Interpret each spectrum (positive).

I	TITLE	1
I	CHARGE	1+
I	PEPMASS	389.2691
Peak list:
> picco 81.0701 int. 23.1 C6H9+
> picco 93.0699 int. 16.0 C7H9+
> picco 95.0856 int. 24.2 C7H11+
> picco 105.0700 int. 18.5 C8H9+
> picco 107.0854 int. 18.9 C8H11+
> picco 109.1012 int. 15.4 C8H13+
> picco 119.0857 int. 15.3 C9H11+
> picco 121.1011 int. 18.7 C9H13+
> picco 133.1011 int. 15.2 C10H13+
> picco 145.1010 int. 17.9 C11H13+
> picco 147.1167 int. 20.0 C11H15+
> picco 157.1013 int. 18.7 C12H13+
> picco 159.1167 int. 32.2 C12H15+
> picco 173.1331 int. 17.5 C13H17+
> picco 335.2367 int. 27.8 C24H31O+ (loss of 3 H2O)
> picco 353.2477 int. 87.1 C24H33O2+ (loss of 2 H2O)
> picco 371.2585 int. 100.0 C24H35O3+ (loss of H2O)
> picco 389.2729 int. 22.9 C24H37O4+ (precursor)
$$$$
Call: [M+H-2H2O]+ of C24H40O6; probably CC(CCC(=O)O)C1CCC2C3C(O)C(O)C4CC(O)CCC4(C)C3CC(O)C12C or a near isomer. Likely class: Steroids and steroid derivatives. It comes off at 235 s.
Structure candidates, most likely first: 3beta,7alpha,12alpha-Trihydroxychol-5-en-24-oic Acid, CC(CCC(=O)O)C1CCC2C3C(O)C=C4CC(O)CCC4(C)C3CC(O)C12C as [M+H-H2O]+ (0.11); CC(CCC(=O)O)C1CCC2C3C(O)C(O)C4CC(O)CCC4(C)C3CC(O)C12C as [M+H-2H2O]+ (0.05); CC(CCC(=O)O)C1CCC2C3C(=O)C(O)C4CC(O)CCC4(C)C3CCC12C as [M+H-H2O]+ (0.04); other (0.80)

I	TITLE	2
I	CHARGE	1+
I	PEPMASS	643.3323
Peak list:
> picco 83.0856 int. 26.2 C6H11+
> picco 126.0912 int. 56.9 C7H12NO+
> picco 166.0866 int. 22.7 C9H12NO2+
> picco 180.1022 int. 29.0 C10H14NO2+
> picco 184.0965 int. 10.6 C9H14NO3+
> picco 287.1398 int. 9.6 C16H19N2O3+
> picco 291.1700 int. 26.1 C16H23N2O3+
> picco 303.1698 int. 100.0 C17H23N2O3+
> picco 329.1496 int. 23.6 C18H21N2O4+
> picco 347.1585 int. 44.2 C18H23N2O5+
> picco 357.1456 int. 18.8 C19H21N2O5+
> picco 375.1586 int. 15.0 C24H23O4+
> picco 393.1671 int. 8.9 C19H25N2O7+
> picco 400.2242 int. 16.3
> picco 482.2280 int. 21.1 C26H32N3O6+ (loss of C7H15NO3)
> picco 500.2388 int. 60.4 C26H34N3O7+ (loss of C7H13NO2)
> picco 518.2511 int. 38.5
> picco 643.3309 int. 17.7 C33H47N4O9+ (precursor)
$$$$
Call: Likely formula C33H46N4O9 ([M+H]+, ion C33H47N4O9+). It comes off at 239 s.

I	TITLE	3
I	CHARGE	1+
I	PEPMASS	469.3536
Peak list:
> picco 81.0700 int. 41.9 C6H9+
> picco 85.0649 int. 67.6 C5H9O+
> picco 95.0855 int. 32.5 C7H11+
> picco 99.0805 int. 39.1 C6H11O+
> picco 107.0857 int. 44.3 C8H11+
> picco 109.1013 int. 35.9 C8H13+
> picco 121.1013 int. 33.6 C9H13+
> picco 125.0963 int. 48.3 C8H13O+
> picco 159.1171 int. 35.8 C12H15+
> picco 251.1794 int. 57.0 C19H23+
> picco 269.1895 int. 50.8
> picco 271.2065 int. 38.2
> picco 281.2246 int. 33.9
> picco 299.2368 int. 34.7
> picco 345.1454 int. 57.6
> picco 379.2999 int. 100.0 C27H39O+ (loss of H10O5)
> picco 397.3094 int. 85.4 C27H41O2+ (loss of H8O4)
> picco 415.3217 int. 35.3 C27H43O3+ (loss of 3 H2O)
$$$$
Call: Best ion formula, uncertain: C27H49O6+. Another ion of the same compound would help confirm this. It comes off at 237 s.

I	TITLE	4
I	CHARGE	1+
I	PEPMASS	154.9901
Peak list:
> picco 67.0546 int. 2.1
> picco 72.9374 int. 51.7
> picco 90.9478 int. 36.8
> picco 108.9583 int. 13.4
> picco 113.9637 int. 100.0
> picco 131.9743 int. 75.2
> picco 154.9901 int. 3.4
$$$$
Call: Likely inorganic or metal-containing ion. It comes off at 235 s.

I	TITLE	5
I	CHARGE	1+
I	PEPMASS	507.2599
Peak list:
> picco 126.0913 int. 6.4 C7H12NO+
> picco 154.0651 int. 17.9 C11H8N+
> picco 171.0917 int. 100.0 C11H11N2+
> picco 172.0952 int. 5.4
> picco 180.1019 int. 28.1 C10H14NO2+
> picco 203.0816 int. 12.4 C11H11N2O2+
> picco 215.0817 int. 15.8 C12H11N2O2+
> picco 235.1229 int. 17.0 C16H15N2+
> picco 249.1389 int. 6.9 C17H17N2+
> picco 307.1432 int. 9.8 C19H19N2O2+
> picco 308.1504 int. 13.3 C16H22NO5+ (loss of C12H13N3)
> picco 309.1587 int. 26.3 C19H21N2O2+ (loss of C9H14N2O3)
> picco 382.1765 int. 21.8 C21H24N3O4+ (loss of C7H11NO)
> picco 433.2358 int. 5.2
> picco 434.2434 int. 13.7 C26H32N3O3+ (loss of C2H3NO2)
> picco 483.2261 int. 12.9
> picco 484.2307 int. 8.3
> picco 507.2584 int. 17.6 C28H35N4O5+ (precursor)
$$$$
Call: Best ion formula, uncertain: C28H35N4O5+. It comes off at 241 s.

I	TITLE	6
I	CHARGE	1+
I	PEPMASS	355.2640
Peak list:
> picco 55.0549 int. 6.5 C4H7+
> picco 81.0701 int. 16.1 C6H9+
> picco 83.0857 int. 30.9 C6H11+
> picco 93.0699 int. 17.3 C7H9+
> picco 95.0856 int. 19.7 C7H11+
> picco 105.0700 int. 6.1 C8H9+
> picco 107.0857 int. 9.5 C8H11+
> picco 109.1016 int. 6.3 C8H13+
> picco 119.0856 int. 7.6 C9H11+
> picco 126.0914 int. 44.0
> picco 133.1011 int. 16.4 C10H13+
> picco 145.1016 int. 8.8 C11H13+
> picco 159.1165 int. 7.1 C12H15+ (loss of C12H20O2)
> picco 161.1328 int. 6.7 C12H17+ (loss of C12H18O2)
> picco 173.1317 int. 6.2 C13H17+ (loss of C11H18O2)
> picco 199.1486 int. 17.1 C15H19+ (loss of C9H16O2)
> picco 213.1626 int. 5.8
> picco 355.2634 int. 100.0 C24H35O2+ (precursor)
$$$$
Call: The ion is C24H35O2+. Likely class: Steroids and steroid derivatives. This scan alone may not settle the call. It comes off at 233 s.
Structure candidates for C24H38O4 [M+H-2H2O]+, most likely first: Apocholic acid, CC(CCC(=O)O)C1CCC2=C3CCC4CC(O)CCC4(C)C3CC(O)C21C (0.27); CC(CCC(=O)O)C1CCC2C3C(O)CC4CCC=CC4(C)C3CC(O)C12C (0.09); other (0.64)

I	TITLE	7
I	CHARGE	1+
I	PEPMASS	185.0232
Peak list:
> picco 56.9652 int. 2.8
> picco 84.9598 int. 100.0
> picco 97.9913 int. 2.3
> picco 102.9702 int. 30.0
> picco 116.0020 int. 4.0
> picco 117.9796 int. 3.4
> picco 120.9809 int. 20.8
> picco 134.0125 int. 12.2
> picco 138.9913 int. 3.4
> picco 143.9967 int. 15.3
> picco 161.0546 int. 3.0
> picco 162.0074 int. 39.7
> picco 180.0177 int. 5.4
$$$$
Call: Probably not a sample metabolite as such: calcium adduct ion, CaC5H9N2O3+. It comes off at 238 s.

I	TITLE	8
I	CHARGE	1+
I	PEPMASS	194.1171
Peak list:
> picco 58.0656 int. 17.3 C3H8N+ (loss of C8H8O2)
> picco 89.0598 int. 1.1
> picco 105.0701 int. 1.2
> picco 107.0490 int. 1.8
> picco 133.1012 int. 1.2
> picco 135.0441 int. 53.3 C8H7O2+ (loss of C3H9N)
> picco 143.0437 int. 1.4
> picco 147.1166 int. 6.6
> picco 149.0591 int. 1.6
> picco 152.0491 int. 4.0
> picco 161.0542 int. 18.8
> picco 162.0572 int. 1.3
> picco 170.0595 int. 11.9
> picco 170.9725 int. 1.6
> picco 175.1116 int. 1.8
> picco 194.1175 int. 100.0 C11H16NO2+ (precursor)
$$$$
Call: [M]+ of C11H16NO2; best candidate, uncertain: (4-carboxyphenyl)methyl-trimethylazanium, C[N+](C)(C)Cc1ccc(C(=O)O)cc1. It comes off at 237 s.
Structure candidates for C11H16NO2 [M]+, most likely first: (4-carboxyphenyl)methyl-trimethylazanium, C[N+](C)(C)Cc1ccc(C(=O)O)cc1 (0.52); (3-carboxyphenyl)methyl-trimethylazanium, C[N+](C)(C)Cc1cccc(C(=O)O)c1 (0.06); other (0.42)

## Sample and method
Sample origin: Rattus norvegicus
Instrument: maXis
Material: feces
Method: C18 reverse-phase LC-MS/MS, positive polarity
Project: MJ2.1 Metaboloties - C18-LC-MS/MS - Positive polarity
